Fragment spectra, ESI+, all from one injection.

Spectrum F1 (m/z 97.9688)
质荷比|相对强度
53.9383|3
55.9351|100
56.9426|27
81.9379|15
Reads as inorganic or metal-containing ion. RT 0.1 min.

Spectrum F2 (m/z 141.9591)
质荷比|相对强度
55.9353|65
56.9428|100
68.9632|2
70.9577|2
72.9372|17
Reads as inorganic or metal-containing ion. RT 0.2 min.

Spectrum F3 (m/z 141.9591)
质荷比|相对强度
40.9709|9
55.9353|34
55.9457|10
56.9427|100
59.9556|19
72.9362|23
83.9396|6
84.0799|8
Reads as inorganic or metal-containing ion. RT 0.2 min.

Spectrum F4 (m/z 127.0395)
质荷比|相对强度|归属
40.0267|4|
41.0397|100|
43.0192|36|
45.0342|16|C2H5O+
50.0133|9|
51.0242|20|
52.0312|19|
53.0026|12|C3HO+
53.0392|90|C4H5+
55.0199|23|
65.0396|8|
69.0339|58|C4H5O+
71.0134|15|C3H3O2+
81.0345|4|C5H5O+
84.0201|21|
The ion is C6H7O3+. RT 0.5 min.

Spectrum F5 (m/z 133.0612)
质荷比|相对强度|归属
41.0396|27|C3H5+
42.0440|10|
43.0183|57|C2H3O+
43.0408|5|
43.0549|10|C3H7+
44.0142|29|
44.0500|100|C2H6N+
44.9976|12|CHO2+
45.0516|30|
46.0290|26|CH4NO+
53.0034|26|
54.0326|5|
54.9852|11|
56.0496|40|C3H6N+
57.0541|44|
58.0621|30|
65.0378|11|
67.0549|17|
70.0280|13|C3H4NO+
71.0702|16|
Ion formula probably C4H9N2O3+. RT 0.6 min.

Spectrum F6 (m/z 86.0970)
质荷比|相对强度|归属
41.0386|19|C3H5+
42.0348|35|C2H4N+
44.0501|17|C2H6N+
56.0503|100|C3H6N+
Ion C5H12N+, likely [M+H]+ of C5H11N; structure open. Likely class: Organonitrogen compounds. RT 0.6 min.
Ranked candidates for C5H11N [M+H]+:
- 1-propylaziridine, CCCN1CC1: 11%
- Cyclopentylamine, NC1CCCC1: 5%
- 2-ethyl-2-methylaziridine, CCC1(C)CN1: 4%
- none of these: 80%

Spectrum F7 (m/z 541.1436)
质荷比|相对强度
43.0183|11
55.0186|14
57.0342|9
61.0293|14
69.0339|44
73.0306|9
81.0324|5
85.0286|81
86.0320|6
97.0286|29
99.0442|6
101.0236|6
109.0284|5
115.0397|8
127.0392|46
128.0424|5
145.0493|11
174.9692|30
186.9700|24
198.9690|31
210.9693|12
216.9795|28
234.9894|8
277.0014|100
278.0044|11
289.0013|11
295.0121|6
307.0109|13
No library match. Tentative formulas, best first: C21H33O12S2+ (97% of fragment height). If right, neutral C21H32O12S2, [M+H]+. Assuming C21H33O12S2+: fragment formulas: 307.0109 C10H11O9S+, 295.0121 C9H11O9S+, 289.0013 C10H9O8S+, 277.0014 C9H9O8S+, 234.9894 C11H7O2S2+, 216.9795 C7H5O6S+, 174.9692 C5H3O5S+, 145.0493 C6H9O4+, 127.0392 C6H7O3+, 115.0397 C5H7O3+, 109.0284 C6H5O2+, 101.0236 C4H5O3+, 99.0442 C5H7O2+, 97.0286 C5H5O2+, 85.0286 C4H5O2+, 69.0339 C4H5O+, 61.0293 C2H5O2+, 57.0342 C3H5O+, 55.0186 C3H3O+, 43.0183 C2H3O+. RT 0.7 min.

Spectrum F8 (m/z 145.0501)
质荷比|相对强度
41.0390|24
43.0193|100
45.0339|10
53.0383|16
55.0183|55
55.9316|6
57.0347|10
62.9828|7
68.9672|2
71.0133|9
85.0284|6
The ion is C6H9O4+. RT 1.0 min.

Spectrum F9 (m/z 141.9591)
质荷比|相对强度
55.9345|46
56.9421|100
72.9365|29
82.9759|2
Reads as inorganic or metal-containing ion. RT 1.0 min.

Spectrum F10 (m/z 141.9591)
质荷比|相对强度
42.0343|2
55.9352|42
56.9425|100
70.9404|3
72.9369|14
Reads as inorganic or metal-containing ion. RT 1.1 min.

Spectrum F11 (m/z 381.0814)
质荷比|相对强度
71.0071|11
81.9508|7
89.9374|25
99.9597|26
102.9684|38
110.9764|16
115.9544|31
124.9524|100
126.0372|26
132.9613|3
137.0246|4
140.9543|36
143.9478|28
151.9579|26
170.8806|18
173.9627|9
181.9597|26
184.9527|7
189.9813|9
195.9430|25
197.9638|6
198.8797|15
Reads as inorganic or metal-containing ion. RT 1.1 min.

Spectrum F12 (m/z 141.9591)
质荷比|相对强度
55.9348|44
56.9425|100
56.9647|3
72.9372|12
Reads as inorganic or metal-containing ion. RT 1.2 min.

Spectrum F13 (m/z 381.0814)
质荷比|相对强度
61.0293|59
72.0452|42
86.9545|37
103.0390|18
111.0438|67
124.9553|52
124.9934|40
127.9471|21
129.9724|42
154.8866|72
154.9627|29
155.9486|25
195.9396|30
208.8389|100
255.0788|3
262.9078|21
Reads as inorganic or metal-containing ion. RT 1.3 min.

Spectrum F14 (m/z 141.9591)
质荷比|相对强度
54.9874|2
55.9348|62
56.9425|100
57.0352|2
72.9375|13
Reads as inorganic or metal-containing ion. RT 1.3 min.

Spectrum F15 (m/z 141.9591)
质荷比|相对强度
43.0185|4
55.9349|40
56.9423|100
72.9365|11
Reads as inorganic or metal-containing ion. RT 1.4 min.

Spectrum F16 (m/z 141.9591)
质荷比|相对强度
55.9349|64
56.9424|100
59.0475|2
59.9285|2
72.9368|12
Reads as inorganic or metal-containing ion. RT 1.5 min.

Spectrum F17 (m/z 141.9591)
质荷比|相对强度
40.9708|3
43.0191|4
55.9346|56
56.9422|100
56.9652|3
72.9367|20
Reads as inorganic or metal-containing ion. RT 1.5 min.

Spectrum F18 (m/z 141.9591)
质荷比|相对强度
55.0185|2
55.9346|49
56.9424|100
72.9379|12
Reads as inorganic or metal-containing ion. RT 1.6 min.

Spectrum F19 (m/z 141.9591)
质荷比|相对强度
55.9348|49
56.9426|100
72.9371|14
Reads as inorganic or metal-containing ion. RT 1.8 min.

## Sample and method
Preparation in this study: Apple peel and flesh extracted together with methanol; reverse-phase C18 LC, Agilent 6545 Q-TOF, positive ESI, iterative data-dependent MS/MS at 20 and 40 eV collision energy.
Run type: pooled QC
Method: positive ESI, C18, iterative data-dependent MS/MS, collision energy 40 eV
Title: Apple Fruit Methanolic Extraction of Metabolites - Data Dependent LC-MSMS
